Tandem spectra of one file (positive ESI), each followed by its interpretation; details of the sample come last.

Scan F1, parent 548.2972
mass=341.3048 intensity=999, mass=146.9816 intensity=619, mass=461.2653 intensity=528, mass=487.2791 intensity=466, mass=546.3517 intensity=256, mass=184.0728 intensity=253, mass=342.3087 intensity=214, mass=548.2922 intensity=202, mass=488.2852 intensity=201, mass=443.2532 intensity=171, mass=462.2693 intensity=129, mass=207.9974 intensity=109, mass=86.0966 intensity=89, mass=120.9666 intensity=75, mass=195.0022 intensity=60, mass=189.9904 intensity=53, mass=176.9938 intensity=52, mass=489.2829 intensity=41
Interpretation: Tentatively the lipid LPS 18:0 (C24H48NO9P, [M+Na]+). Estimated probability 0.65. Retention time: 7.5 min.
Annotated peaks: m/z 86.0966 C5H12N+; m/z 146.9816 C2H5NaO4P+; m/z 189.9904 C5H5NO5P+; m/z 195.0022 C3H9NaO6P+; m/z 207.9974 C3H8NNaO6P+; m/z 341.3048 C21H41O3+; m/z 443.2532 C21H41NaO6P+; m/z 461.2653 C23H42O7P+ loss of CH6NNaO2; m/z 487.2791 C23H45NaO7P+ loss of CH3NO2; m/z 548.2922 C24H48NNaO9P+ (precursor)

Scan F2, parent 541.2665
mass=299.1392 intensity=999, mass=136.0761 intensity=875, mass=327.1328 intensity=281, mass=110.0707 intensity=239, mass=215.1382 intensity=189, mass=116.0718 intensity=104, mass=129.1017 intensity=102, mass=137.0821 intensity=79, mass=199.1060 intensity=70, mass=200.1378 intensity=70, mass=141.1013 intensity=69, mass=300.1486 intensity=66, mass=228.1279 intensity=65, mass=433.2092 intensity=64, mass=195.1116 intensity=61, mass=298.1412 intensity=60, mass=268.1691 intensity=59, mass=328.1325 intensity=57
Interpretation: Fragments with one fitting formula: 136.0761 C8H10NO+, 129.1017 C6H13N2O+, 110.0707 C5H8N3+. No formula scored well. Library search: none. Retention time: 3.8 min.

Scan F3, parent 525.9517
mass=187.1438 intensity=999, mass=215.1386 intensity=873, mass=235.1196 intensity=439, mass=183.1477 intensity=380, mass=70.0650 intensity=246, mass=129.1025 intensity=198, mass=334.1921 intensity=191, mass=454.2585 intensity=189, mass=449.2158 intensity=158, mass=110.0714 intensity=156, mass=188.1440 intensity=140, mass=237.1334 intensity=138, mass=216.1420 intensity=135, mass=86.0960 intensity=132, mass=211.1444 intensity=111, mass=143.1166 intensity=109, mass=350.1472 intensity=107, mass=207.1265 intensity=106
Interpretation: Fragments with one fitting formula: 129.1025 C6H13N2O+, 110.0714 C5H8N3+, 86.0960 C5H12N+, 70.0650 C4H8N+. No formula scored well. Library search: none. Retention time: 3.8 min.

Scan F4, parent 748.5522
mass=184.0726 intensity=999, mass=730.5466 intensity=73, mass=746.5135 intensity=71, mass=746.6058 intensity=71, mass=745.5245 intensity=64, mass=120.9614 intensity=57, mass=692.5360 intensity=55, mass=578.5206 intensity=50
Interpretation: Candidate ion formulas, none certain: C47H74NO6+ (54% of fragment height). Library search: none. Retention time: 9.4 min.

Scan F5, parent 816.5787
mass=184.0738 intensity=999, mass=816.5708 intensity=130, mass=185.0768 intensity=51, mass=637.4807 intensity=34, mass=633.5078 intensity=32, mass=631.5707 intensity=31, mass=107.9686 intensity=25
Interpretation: Ion formula probably C44H83NO10P+. Likely class: Glycerophospholipids. Estimated probability 0.81. Retention time: 10.0 min.
Annotated peaks: m/z 184.0738 C5H15NO4P+; m/z 816.5708 C44H83NO10P+ (precursor)

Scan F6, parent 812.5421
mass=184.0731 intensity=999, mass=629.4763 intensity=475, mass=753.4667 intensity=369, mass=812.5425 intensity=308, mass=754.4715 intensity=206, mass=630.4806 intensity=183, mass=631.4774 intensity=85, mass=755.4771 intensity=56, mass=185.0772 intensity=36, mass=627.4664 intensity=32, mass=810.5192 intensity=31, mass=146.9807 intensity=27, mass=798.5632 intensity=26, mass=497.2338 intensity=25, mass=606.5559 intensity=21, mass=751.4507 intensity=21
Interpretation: Ion formula probably C42H80NNaO10P+. Likely class: Glycerophospholipids. Estimated probability 0.62. Retention time: 9.1 min.
Annotated peaks: m/z 753.4667 C39H71NaO10P+ loss of C3H9N; m/z 812.5425 C42H80NNaO10P+ (precursor)

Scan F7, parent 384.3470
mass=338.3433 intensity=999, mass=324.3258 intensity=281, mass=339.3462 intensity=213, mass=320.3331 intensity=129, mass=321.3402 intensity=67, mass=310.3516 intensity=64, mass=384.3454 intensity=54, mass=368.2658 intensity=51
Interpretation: Ion formula probably C23H46NO3+. Retention time: 7.9 min.

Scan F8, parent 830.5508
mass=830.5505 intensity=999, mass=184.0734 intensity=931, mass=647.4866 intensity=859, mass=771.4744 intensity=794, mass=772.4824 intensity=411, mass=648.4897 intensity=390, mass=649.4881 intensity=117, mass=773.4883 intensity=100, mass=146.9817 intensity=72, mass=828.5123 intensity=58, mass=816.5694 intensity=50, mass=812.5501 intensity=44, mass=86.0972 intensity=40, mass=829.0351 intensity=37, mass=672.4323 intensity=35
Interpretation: Ion formula probably C42H82NNaO11P+. Retention time: 8.1 min.

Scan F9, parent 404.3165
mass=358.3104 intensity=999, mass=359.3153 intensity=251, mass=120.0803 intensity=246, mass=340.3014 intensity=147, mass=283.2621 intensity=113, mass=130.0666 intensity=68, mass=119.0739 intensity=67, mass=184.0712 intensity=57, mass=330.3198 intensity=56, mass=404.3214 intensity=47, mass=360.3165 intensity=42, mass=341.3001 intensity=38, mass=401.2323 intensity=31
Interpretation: Precursor loses CH2O2 to 358.3104. Candidate ion formulas, none certain: C25H42NO3+ (43% of fragment height). If right, neutral C25H41NO3, [M+H]+. Assuming C25H42NO3+: assigned ions: 358.3104 C24H40NO+, 283.2621 C18H35O2+, 120.0803 C8H10N+. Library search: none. Retention time: 7.6 min.

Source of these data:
Source given for the study: food metagenome
MS platform: maXis
Method: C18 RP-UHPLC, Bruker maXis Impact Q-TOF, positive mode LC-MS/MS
Extract: ethanol
Material: food and beverage
Data set: Global Foodomics dataset 3500
MassIVE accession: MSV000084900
